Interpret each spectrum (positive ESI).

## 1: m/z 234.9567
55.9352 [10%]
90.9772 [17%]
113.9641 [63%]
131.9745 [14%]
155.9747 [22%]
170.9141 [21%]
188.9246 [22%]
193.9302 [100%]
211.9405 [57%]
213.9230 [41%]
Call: Likely inorganic or metal-containing ion. Estimated probability 0.80. Eluted at 0.2 min.

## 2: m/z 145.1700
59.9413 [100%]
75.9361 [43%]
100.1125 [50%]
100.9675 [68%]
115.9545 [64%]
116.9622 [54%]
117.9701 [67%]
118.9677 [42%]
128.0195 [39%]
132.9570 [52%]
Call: The ion is C8H21N2+. A better scan would help confirm this. Much of the strong signal is not assigned to this ion. Eluted at 0.2 min.

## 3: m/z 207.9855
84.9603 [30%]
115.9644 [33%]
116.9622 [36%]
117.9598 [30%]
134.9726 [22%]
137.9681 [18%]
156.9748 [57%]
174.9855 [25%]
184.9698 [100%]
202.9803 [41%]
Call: Likely inorganic or metal-containing ion. Estimated probability 0.65. Eluted at 0.2 min.

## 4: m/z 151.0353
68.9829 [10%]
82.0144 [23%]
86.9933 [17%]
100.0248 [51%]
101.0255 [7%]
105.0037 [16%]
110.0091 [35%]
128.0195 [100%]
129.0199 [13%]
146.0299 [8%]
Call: Likely magnesium adduct ion: MgC5H7N2O2+. Estimated probability 0.79. Eluted at 0.2 min.

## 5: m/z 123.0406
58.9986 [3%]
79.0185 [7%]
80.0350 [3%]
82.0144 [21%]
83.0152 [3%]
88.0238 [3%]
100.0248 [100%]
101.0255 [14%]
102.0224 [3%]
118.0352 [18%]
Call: Likely magnesium adduct ion: MgC4H7N2O+. Estimated probability 0.89. Eluted at 0.2 min.

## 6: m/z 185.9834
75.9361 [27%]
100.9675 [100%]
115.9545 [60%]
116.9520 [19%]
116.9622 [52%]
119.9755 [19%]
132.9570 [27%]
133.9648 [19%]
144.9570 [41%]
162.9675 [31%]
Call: Likely inorganic or metal-containing ion. Estimated probability 0.80. Eluted at 0.2 min.

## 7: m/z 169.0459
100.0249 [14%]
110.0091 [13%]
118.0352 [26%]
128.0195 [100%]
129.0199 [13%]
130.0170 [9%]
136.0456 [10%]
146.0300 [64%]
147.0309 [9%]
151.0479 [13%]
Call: Likely magnesium adduct ion: MgC5H9N2O3+. A better scan would help confirm this. Estimated probability 0.91. Eluted at 0.2 min.

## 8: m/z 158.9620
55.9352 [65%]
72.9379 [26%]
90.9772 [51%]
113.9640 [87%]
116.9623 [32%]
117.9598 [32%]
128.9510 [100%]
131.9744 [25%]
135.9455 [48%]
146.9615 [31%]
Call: Likely inorganic or metal-containing ion. Estimated probability 0.80. Eluted at 0.2 min.

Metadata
Instrument: Q Exactive
Study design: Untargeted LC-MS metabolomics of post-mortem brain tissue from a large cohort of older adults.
Run type: blank
Dataset: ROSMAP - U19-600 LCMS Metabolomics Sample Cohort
